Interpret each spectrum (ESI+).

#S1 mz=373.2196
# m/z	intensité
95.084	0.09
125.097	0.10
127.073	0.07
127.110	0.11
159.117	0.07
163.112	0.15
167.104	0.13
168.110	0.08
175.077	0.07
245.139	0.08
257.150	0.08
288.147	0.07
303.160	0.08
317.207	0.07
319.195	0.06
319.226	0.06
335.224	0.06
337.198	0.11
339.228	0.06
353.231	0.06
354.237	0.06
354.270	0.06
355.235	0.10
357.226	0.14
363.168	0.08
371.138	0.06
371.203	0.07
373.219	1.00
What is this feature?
Ion formula probably C20H31F2O4+. This ion alone may not settle the call. RT = 4.4 min

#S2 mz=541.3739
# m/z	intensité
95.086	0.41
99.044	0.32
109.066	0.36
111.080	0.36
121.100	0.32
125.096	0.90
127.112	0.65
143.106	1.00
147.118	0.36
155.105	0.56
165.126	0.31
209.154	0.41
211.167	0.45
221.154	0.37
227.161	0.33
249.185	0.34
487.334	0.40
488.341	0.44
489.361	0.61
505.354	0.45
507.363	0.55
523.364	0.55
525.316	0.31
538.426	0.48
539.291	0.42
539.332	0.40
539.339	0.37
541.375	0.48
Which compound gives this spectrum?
Ion formula probably C30H53O8+. RT = 5.1 min

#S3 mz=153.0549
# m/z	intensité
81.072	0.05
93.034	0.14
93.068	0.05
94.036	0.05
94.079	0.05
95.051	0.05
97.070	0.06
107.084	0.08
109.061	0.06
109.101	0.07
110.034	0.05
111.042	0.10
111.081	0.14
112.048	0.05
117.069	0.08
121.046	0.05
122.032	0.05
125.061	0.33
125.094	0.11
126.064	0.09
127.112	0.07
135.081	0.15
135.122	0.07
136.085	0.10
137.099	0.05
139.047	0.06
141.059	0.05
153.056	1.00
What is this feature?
Ion formula C8H9O3+; adduct and structure open. RT = 3.0 min

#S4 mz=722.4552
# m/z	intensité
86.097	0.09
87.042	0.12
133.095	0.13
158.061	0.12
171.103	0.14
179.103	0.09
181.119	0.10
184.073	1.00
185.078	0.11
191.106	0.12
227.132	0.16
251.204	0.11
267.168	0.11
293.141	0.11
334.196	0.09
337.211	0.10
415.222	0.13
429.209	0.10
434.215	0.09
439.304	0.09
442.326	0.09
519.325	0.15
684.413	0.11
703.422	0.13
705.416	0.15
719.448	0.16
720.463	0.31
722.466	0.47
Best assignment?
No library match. No formula scored well. By mass alone: 86.097 C5H12N+. RT = 6.6 min

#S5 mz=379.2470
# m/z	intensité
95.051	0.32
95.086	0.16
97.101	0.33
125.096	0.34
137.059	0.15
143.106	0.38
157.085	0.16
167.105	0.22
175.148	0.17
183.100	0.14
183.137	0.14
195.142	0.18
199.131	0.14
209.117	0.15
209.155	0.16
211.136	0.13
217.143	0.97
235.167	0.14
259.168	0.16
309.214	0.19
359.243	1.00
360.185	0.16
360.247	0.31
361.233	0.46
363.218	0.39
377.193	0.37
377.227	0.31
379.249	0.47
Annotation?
Ion formula probably C22H35O5+. A better scan would help confirm this. RT = 4.3 min

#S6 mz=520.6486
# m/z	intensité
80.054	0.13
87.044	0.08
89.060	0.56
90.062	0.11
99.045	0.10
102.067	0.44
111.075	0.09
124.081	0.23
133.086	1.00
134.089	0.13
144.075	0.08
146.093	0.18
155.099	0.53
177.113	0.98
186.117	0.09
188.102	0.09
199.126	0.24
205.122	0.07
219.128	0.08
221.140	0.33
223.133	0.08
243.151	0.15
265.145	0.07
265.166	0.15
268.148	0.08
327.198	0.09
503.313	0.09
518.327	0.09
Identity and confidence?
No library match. No formula scored well. By mass alone: 133.086 C6H13O3+, 99.045 C5H7O2+, 89.060 C4H9O2+, 87.044 C4H7O2+. RT = 4.2 min

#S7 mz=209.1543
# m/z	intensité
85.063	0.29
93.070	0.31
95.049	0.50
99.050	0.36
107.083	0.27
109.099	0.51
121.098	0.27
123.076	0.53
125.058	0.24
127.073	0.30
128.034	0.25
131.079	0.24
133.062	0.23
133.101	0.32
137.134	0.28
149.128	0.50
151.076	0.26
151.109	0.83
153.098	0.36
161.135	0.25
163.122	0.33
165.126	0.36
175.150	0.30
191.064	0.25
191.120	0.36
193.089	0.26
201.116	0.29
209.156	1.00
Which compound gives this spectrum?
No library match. No formula scored well. By mass alone: 133.101 C10H13+, 93.070 C7H9+. RT = 6.0 min

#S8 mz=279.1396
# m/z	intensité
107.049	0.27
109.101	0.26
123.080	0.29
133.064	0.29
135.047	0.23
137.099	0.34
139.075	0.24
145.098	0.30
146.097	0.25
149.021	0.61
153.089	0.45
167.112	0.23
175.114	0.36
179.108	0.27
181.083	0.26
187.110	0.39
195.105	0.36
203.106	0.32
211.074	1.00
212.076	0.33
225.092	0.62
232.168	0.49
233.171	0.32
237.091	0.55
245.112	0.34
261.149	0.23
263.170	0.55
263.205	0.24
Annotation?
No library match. No formula scored well. By mass alone: 109.101 C8H13+. RT = 3.8 min

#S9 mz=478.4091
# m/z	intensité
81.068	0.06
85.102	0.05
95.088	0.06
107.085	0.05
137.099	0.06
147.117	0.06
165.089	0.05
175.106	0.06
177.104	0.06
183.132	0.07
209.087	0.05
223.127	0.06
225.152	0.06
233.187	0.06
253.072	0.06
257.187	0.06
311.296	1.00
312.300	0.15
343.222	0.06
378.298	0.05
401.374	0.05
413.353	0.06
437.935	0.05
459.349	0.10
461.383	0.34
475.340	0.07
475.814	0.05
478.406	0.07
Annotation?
Ion formula probably C26H56NO6+. Some main peaks are unassigned, so the spectrum may be mixed. RT = 8.6 min

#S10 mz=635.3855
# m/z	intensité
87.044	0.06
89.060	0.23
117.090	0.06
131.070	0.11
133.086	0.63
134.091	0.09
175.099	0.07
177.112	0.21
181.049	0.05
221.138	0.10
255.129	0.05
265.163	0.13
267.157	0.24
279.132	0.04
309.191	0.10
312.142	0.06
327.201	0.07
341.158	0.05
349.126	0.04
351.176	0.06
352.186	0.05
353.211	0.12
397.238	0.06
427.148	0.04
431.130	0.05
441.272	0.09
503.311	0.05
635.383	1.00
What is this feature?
Likely HO-PEG14-OH, OCCOCCOCCOCCOCCOCCOCCOCCOCCOCCOCCOCCOCCOCCO (C28H58O15, [M+H]+). Class: Organooxygen compounds. (p = 0.85). RT = 3.3 min.
Peaks:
635.383 = C28H59O15+ precursor
441.272 = C20H41O10+ (piece *CCOCCOCCOCCOCCOCCOCCOCCOCCOCCO)
341.158 = C17H25O7+
327.201 = C14H31O8+ (piece *OCCOCCOCCOCCOCCOCCOCCO)
309.191 = C14H29O7+ (piece *CCOCCOCCOCCOCCOCCOCCO)
221.138 = C10H21O5+ (piece *CCOCCOCCOCCOCCO)
181.049 = C9H9O4+
177.112 = C8H17O4+ (piece *CCOCCOCCOCCO)
133.086 = C6H13O3+ (piece *CCOCCOCCO)
131.070 = C6H11O3+
89.060 = C4H9O2+ (piece *CCOCCO)
87.044 = C4H7O2+
Possible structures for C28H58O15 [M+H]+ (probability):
HO-PEG14-OH, OCCOCCOCCOCCOCCOCCOCCOCCOCCOCCOCCOCCOCCOCCO 0.85
something else 0.15

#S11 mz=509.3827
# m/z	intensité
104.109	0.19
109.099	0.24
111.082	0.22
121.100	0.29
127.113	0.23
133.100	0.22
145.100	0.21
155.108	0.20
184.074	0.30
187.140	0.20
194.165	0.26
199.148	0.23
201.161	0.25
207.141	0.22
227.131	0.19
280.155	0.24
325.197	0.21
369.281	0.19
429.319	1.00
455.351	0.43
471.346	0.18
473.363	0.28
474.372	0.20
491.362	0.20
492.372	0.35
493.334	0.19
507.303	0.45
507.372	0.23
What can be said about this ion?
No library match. No formula scored well. Mass differences fit 2 H2O to 473.363, 3 H2O to 455.351. By mass alone: 133.100 C10H13+. RT = 6.5 min

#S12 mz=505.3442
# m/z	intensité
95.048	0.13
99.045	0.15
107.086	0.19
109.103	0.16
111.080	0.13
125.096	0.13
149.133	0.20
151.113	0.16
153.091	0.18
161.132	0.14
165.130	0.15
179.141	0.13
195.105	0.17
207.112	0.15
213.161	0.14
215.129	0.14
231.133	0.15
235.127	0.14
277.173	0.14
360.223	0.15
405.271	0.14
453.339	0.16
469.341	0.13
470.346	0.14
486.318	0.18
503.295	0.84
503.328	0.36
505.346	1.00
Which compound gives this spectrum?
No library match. No formula scored well. By mass alone: 161.132 C12H17+, 149.133 C11H17+, 107.086 C8H11+, 99.045 C5H7O2+. RT = 5.6 min

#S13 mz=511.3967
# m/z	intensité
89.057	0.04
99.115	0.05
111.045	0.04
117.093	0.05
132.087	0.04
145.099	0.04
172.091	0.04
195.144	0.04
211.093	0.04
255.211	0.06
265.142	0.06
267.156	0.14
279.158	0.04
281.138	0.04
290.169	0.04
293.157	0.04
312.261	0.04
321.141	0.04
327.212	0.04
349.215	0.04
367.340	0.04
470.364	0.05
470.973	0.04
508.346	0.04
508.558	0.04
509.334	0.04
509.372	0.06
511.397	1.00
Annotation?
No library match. No formula scored well. By mass alone: 111.045 C6H7O2+. RT = 9.1 min

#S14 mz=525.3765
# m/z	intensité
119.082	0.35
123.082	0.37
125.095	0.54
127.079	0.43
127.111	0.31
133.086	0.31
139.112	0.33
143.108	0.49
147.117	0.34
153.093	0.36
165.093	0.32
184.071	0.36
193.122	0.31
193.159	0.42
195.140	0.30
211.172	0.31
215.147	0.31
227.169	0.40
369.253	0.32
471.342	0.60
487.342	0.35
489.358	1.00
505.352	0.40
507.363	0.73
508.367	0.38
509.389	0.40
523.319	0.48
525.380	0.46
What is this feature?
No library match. No formula scored well. Mass differences fit 3 H2O to 471.342. By mass alone: 147.117 C11H15+, 143.108 C8H15O2+, 139.112 C9H15O+, 133.086 C6H13O3+. RT = 6.3 min

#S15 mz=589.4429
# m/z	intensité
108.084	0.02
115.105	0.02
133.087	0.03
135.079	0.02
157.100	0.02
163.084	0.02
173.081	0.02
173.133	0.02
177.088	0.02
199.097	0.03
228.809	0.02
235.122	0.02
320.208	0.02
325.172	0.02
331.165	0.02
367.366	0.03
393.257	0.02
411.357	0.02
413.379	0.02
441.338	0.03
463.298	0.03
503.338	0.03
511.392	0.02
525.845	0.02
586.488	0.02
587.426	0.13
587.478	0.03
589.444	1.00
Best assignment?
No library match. No formula scored well. By mass alone: 173.133 C13H17+, 133.087 C6H13O3+. RT = 9.1 min

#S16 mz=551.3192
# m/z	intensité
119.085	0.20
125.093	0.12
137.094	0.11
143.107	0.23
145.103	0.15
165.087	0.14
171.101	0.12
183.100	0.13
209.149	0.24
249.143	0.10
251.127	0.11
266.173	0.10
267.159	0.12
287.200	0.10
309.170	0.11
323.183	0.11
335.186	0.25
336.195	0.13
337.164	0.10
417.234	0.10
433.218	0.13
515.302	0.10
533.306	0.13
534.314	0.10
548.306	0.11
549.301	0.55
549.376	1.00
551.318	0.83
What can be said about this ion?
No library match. No formula scored well. Mass differences fit H2O to 533.306. By mass alone: 119.085 C9H11+. RT = 4.9 min

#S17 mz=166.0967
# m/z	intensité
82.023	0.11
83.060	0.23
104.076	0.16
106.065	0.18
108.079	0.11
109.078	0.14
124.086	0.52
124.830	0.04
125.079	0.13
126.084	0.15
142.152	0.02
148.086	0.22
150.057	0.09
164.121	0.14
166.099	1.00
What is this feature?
Ion formula probably C8H12N3O+. A better scan would help confirm this. RT = 9.2 min

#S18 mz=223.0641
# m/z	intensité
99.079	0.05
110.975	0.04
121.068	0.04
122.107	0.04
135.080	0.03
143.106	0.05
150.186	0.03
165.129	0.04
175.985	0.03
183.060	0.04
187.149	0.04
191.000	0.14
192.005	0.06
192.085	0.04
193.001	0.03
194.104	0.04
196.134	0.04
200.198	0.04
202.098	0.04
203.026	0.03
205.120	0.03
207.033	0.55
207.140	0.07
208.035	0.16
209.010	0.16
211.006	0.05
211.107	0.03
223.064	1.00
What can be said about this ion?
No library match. No formula scored well. RT = 4.7 min

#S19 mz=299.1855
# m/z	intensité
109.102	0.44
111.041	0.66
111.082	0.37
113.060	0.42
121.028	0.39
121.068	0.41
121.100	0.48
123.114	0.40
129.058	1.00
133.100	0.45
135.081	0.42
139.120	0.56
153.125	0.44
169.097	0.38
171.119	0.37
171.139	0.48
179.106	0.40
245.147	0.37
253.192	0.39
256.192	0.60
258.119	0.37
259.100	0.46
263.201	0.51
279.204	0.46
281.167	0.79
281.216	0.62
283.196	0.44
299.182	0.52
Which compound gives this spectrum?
Ion formula probably C16H27O5+. A better scan would help confirm this. Some main peaks are unassigned, so the spectrum may be mixed. RT = 4.9 min

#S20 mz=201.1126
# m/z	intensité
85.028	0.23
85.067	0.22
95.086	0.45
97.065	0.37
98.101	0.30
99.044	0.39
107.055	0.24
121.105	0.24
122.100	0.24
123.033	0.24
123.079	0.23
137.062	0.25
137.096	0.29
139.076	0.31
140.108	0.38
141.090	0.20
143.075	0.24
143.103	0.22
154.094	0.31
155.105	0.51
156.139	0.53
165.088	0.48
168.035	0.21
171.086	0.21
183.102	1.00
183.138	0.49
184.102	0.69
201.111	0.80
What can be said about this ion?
Ion formula C10H17O4+; adduct and structure open. Some main peaks are unassigned, so the spectrum may be mixed. RT = 2.6 min

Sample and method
Listed for the study as a whole: Homo sapiens, environmental samples
Mass spectrometer: maXis
Preparation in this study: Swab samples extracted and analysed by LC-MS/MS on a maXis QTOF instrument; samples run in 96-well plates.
Material: house wall surface
Dataset: Amazon skin and environmental samples
